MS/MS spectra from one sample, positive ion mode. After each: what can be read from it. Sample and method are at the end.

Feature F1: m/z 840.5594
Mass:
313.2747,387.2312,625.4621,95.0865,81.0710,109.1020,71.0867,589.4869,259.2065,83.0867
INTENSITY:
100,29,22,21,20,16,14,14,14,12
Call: By mass alone: 109.1020 C8H13+, 95.0865 C7H11+, 83.0867 C6H11+, 81.0710 C6H9+. No formula scored well. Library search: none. It comes off at 752 s.

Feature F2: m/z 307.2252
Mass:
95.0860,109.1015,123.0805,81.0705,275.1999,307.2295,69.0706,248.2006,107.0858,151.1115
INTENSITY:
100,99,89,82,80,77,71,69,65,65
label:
C7H11+,C8H13+,-,C6H9+,-,C19H31O3+ (precursor),C5H9+,-,C8H11+,-
Call: Tentative composition C19H31O3+. This scan alone may not settle the call. Estimated probability 0.60. It comes off at 711 s.

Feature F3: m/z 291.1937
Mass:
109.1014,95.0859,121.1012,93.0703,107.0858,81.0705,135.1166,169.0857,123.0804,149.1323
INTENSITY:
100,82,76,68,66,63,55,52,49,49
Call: By mass alone: 109.1014 C8H13+, 107.0858 C8H11+, 95.0859 C7H11+, 93.0703 C7H9+, 81.0705 C6H9+. No formula scored well. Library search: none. It comes off at 718 s.

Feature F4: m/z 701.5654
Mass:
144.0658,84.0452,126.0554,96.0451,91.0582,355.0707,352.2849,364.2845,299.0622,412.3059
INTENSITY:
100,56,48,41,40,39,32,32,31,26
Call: By mass alone: 144.0658 C6H10NO3+, 96.0451 C5H6NO+, 84.0452 C4H6NO+. Often a marker: 84.0452 (glutamate or glutamine fragment); isomers are possible. No formula scored well. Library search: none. It comes off at 740 s.

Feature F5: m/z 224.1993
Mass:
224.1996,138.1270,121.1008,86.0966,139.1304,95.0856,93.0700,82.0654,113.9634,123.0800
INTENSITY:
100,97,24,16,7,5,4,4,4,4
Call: By mass alone: 95.0856 C7H11+, 86.0966 C5H12N+. Often a marker: 86.0966 (leucine or isoleucine immonium); isomers are possible. No formula scored well. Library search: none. It comes off at 724 s.

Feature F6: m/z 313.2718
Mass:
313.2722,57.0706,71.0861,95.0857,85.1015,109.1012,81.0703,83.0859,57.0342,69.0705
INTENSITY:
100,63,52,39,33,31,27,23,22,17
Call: By mass alone: 95.0857 C7H11+, 85.1015 C6H13+, 83.0859 C6H11+, 81.0703 C6H9+, 71.0861 C5H11+, 69.0705 C5H9+, 57.0706 C4H9+, 57.0342 C3H5O+. No formula scored well. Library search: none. It comes off at 723 s.

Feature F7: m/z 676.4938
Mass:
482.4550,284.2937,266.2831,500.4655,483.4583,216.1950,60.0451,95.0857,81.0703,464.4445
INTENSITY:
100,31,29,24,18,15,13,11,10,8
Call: Losses from the precursor: C6H8O6 to 500.4655. By mass alone: 95.0857 C7H11+, 81.0703 C6H9+, 60.0451 C2H6NO+. No formula scored well. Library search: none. It comes off at 720 s.

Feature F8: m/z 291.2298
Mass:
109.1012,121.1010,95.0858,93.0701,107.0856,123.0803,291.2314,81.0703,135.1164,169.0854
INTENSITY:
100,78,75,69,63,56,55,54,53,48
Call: By mass alone: 95.0858 C7H11+, 81.0703 C6H9+. No formula scored well. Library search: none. It comes off at 729 s.

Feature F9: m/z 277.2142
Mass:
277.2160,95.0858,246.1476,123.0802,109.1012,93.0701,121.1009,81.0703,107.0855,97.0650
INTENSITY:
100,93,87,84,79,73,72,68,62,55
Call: By mass alone: 95.0858 C7H11+, 81.0703 C6H9+. No formula scored well. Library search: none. It comes off at 725 s.

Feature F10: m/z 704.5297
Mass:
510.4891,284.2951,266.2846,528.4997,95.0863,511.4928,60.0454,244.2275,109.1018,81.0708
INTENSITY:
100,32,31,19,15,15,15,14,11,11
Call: Composition C38H74NO10+; not identified further. It comes off at 742 s.

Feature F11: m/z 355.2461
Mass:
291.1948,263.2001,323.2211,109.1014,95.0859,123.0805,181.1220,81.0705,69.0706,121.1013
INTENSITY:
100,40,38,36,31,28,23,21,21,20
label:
-,-,-,C8H13+,C7H11+,-,-,C6H9+,C5H9+,-
Call: Ion C20H35O5+, likely [M+H]+ of C20H34O5; structure open. Estimated probability 0.89. It comes off at 733 s.

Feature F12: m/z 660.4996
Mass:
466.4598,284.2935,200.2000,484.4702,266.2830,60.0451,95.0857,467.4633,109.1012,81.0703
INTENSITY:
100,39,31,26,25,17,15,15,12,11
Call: Losses from the precursor: C6H8O6 to 484.4702. By mass alone: 95.0857 C7H11+, 81.0703 C6H9+, 60.0451 C2H6NO+. No formula scored well. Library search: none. It comes off at 724 s.

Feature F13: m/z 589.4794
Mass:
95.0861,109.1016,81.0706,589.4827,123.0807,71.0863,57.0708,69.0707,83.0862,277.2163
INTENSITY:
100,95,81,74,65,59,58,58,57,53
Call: By mass alone: 109.1016 C8H13+, 95.0861 C7H11+, 83.0862 C6H11+, 81.0706 C6H9+, 71.0863 C5H11+, 69.0707 C5H9+, 57.0708 C4H9+. Tentative formulas, best first: C35H66NaO5+ (score 0.10, explains 92%). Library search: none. It comes off at 734 s.

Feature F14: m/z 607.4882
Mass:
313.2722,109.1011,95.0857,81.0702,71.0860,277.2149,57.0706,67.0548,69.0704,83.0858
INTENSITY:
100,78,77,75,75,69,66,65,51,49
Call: By mass alone: 95.0857 C7H11+, 83.0858 C6H11+, 81.0702 C6H9+, 71.0860 C5H11+, 69.0704 C5H9+, 67.0548 C5H7+, 57.0706 C4H9+. No formula scored well. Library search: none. It comes off at 725 s.

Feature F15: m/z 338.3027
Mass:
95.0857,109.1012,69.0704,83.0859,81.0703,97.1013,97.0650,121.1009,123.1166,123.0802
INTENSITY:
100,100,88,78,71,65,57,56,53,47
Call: By mass alone: 97.1013 C7H13+, 95.0857 C7H11+, 83.0859 C6H11+, 81.0703 C6H9+, 69.0704 C5H9+. No formula scored well. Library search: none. It comes off at 726 s.

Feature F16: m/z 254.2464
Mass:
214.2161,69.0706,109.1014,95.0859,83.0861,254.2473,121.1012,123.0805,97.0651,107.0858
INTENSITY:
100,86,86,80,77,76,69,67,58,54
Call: By mass alone: 109.1014 C8H13+, 97.0651 C6H9O+, 95.0859 C7H11+. No formula scored well. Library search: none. It comes off at 711 s.

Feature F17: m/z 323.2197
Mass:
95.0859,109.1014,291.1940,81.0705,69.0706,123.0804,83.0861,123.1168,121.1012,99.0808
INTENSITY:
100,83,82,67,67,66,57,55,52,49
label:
C7H11+,C8H13+,-,C6H9+,C5H9+,-,C6H11+,-,-,C6H11O+
Call: Tentative composition C19H31O4+. Estimated probability 0.74. It comes off at 718 s.

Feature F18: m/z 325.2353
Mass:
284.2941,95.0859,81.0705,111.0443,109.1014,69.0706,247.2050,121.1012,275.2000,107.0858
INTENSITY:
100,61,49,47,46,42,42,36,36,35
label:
-,C7H11+,C6H9+,C6H7O2+,C8H13+,C5H9+,-,-,-,C8H11+
Call: Tentative composition C19H33O4+. Estimated probability 0.63. It comes off at 718 s.

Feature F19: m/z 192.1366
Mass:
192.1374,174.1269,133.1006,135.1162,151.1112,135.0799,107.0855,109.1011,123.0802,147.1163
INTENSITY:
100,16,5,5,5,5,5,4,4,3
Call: Losses from the precursor: H2O to 174.1269, CH3NO to 147.1163. No formula scored well. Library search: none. It comes off at 724 s.

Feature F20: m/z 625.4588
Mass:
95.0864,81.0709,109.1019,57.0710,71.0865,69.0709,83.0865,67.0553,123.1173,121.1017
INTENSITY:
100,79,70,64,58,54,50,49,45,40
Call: By mass alone: 109.1019 C8H13+, 95.0864 C7H11+, 83.0865 C6H11+, 81.0709 C6H9+, 71.0865 C5H11+, 69.0709 C5H9+, 67.0553 C5H7+. Tentative formulas, best first: C38H61N2O5+ (score 0.08, explains 82%). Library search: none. It comes off at 745 s.

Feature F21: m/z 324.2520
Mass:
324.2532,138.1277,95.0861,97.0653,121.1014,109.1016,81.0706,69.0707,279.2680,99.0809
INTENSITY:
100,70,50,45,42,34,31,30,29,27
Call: By mass alone: 109.1016 C8H13+, 99.0809 C6H11O+, 97.0653 C6H9O+, 95.0861 C7H11+, 81.0706 C6H9+, 69.0707 C5H9+. No formula scored well. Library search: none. It comes off at 734 s.

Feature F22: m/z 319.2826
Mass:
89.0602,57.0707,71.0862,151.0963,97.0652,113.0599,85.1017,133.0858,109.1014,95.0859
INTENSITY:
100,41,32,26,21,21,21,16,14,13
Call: By mass alone: 109.1014 C8H13+, 97.0652 C6H9O+, 95.0859 C7H11+, 89.0602 C4H9O2+, 85.1017 C6H13+, 71.0862 C5H11+, 57.0707 C4H9+. Often a marker: 89.0602 (polyethylene glycol unit); isomers are possible. No formula scored well. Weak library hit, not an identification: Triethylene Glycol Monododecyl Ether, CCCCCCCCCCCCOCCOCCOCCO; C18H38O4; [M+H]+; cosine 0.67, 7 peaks. It comes off at 718 s.

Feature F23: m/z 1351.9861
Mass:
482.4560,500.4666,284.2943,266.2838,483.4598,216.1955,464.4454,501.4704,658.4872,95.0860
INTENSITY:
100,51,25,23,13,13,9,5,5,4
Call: Tentative composition C72H139N2O20+. This ion alone may not settle the call. It comes off at 707 s.

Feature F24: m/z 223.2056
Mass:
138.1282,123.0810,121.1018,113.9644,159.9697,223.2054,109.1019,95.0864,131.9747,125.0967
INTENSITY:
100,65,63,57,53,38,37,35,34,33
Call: By mass alone: 109.1019 C8H13+, 95.0864 C7H11+. No formula scored well. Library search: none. It comes off at 755 s.

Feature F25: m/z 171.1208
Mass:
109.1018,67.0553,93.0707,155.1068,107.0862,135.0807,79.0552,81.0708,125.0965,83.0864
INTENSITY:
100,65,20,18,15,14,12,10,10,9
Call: Composition C9H16NO2+; not identified further. What was isolated is the M+1 isotope of that ion. Estimated probability 0.98. It comes off at 699 s.

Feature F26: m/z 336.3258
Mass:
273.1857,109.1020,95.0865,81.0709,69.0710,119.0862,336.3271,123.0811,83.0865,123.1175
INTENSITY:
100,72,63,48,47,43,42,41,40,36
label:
-,C8H13+,C7H11+,C6H9+,C5H9+,C9H11+,C22H42NO+ (precursor),-,C6H11+,-
Call: Tentative composition C22H42NO+. Estimated probability 0.78. It comes off at 700 s.

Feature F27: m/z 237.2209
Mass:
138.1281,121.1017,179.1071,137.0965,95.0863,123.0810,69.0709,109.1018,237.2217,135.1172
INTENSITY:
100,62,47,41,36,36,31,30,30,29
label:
-,-,-,-,C7H11+,-,C5H9+,C8H13+,C16H29O+ (precursor),-
Call: Composition C16H29O+; not identified further. Estimated probability 1.00. It comes off at 744 s.

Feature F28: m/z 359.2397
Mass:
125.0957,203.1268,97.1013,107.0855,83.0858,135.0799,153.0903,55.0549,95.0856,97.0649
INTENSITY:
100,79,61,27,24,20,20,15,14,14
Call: By mass alone: 97.1013 C7H13+, 95.0856 C7H11+, 83.0858 C6H11+, 55.0549 C4H7+. No formula scored well. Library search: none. It comes off at 720 s.

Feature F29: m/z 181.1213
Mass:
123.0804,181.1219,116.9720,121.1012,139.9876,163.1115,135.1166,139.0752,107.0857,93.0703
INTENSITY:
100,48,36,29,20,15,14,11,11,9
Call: Losses from the precursor: H2O to 163.1115, C3H6 to 139.0752. By mass alone: 107.0857 C8H11+, 93.0703 C7H9+. No formula scored well. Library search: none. It comes off at 728 s.

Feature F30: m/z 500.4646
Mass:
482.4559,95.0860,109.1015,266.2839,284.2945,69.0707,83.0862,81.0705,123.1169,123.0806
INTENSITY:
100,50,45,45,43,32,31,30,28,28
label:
-,C7H11+,C8H13+,-,-,C5H9+,C6H11+,C6H9+,-,-
Call: Tentative composition C30H62NO4+. This scan alone may not settle the call. Estimated probability 0.74. It comes off at 713 s.

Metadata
Listed for the study as a whole: Synechococcus, environmental samples
Mass spectrometer: Q Exactive
Sample metadata: method: Pos mode, MS2; material: algal extract
Project: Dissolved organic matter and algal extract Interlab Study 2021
Keywords: Marine water, Phytoplankton
